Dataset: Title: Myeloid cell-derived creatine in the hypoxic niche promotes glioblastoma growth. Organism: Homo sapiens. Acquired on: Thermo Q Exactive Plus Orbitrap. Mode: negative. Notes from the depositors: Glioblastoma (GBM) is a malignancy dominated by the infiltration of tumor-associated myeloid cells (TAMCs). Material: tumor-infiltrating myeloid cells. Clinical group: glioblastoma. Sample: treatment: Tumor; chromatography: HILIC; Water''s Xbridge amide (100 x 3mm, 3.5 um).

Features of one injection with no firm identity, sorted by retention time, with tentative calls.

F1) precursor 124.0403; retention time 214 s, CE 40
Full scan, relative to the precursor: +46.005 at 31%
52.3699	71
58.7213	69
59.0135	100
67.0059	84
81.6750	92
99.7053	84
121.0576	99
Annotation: Composition C6H6NO2-; not identified further. Much of the strong signal is not assigned to this ion.

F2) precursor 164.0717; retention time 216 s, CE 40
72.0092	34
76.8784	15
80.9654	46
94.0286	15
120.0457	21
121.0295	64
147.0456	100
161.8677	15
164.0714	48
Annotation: Mass differences fit NH3 to 147.0456. Likely Phenylalanine, NC(Cc1ccccc1)C(=O)O or a close isomer (C9H11NO2, [M-H]-).
Candidates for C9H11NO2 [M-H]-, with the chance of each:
- Phenylalanine, NC(Cc1ccccc1)C(=O)O (0.45)
- other (0.55)

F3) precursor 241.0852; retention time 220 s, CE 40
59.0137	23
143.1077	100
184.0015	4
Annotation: Mass differences fit H3PO4 to 143.1077. Ion formula probably C8H18O6P-. The spectrum may be mixed.

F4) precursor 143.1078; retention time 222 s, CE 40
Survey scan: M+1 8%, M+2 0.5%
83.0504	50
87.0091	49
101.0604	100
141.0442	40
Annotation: Mass differences fit C3H6 to 101.0604. C8H15O2-; most likely C8H16O2 as [M-H]-. No structure assigned.

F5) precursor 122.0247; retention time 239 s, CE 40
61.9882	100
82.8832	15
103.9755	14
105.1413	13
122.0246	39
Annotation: Composition C6H4NO2-; not identified further. Much of the strong signal is not assigned to this ion. The spectrum may be mixed.

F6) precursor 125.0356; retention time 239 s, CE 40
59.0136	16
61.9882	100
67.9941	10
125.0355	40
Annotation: Ion formula probably C5H5N2O2-. Much of the strong signal is not assigned to this ion. The spectrum may be mixed.

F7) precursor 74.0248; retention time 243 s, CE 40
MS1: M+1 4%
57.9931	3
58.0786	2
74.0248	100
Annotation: Ion formula probably C2H4NO2-.
Candidates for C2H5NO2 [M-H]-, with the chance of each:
- Acetohydroxamic acid, CC(=O)NO (0.29)
- other (0.71)

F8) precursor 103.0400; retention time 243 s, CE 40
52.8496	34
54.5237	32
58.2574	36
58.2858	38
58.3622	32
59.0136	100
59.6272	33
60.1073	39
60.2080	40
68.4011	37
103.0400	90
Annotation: Composition C4H7O3-; not identified further. This scan alone may not settle the call. Much of the strong signal is not assigned to this ion.

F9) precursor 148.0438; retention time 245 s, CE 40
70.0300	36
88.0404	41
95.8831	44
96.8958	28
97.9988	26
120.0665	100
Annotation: Composition C5H10NO2S-; not identified further. This scan alone may not settle the call. Much of the strong signal is not assigned to this ion.

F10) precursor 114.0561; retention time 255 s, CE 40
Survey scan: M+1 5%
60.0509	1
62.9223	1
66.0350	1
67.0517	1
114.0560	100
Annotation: C5H8NO2-; most likely C5H9NO2 as [M-H]-. No structure assigned.

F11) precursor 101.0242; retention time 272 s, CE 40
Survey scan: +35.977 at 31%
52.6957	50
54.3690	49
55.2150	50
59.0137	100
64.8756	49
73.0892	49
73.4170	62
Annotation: Mass differences fit C2H2O to 59.0137. Composition C4H5O3-; not identified further. This scan alone may not settle the call. Much of the strong signal is not assigned to this ion.

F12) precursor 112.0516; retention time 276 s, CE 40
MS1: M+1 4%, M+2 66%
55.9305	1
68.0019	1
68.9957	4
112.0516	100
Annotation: Ion formula probably C4H6N3O-.

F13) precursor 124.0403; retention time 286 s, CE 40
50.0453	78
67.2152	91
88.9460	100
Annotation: Composition C6H6NO2-; not identified further. This scan alone may not settle the call. Much of the strong signal is not assigned to this ion.

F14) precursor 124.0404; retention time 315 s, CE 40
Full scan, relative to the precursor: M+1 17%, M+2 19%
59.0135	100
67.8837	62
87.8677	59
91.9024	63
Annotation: C6H6NO2-; most likely C6H7NO2 as [M-H]-. No structure assigned. Much of the strong signal is not assigned to this ion.

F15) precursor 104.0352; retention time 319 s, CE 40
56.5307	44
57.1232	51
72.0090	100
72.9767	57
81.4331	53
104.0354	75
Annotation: Mass differences fit CH4O to 72.0090. Composition C3H6NO3-; not identified further. This scan alone may not settle the call. Much of the strong signal is not assigned to this ion.
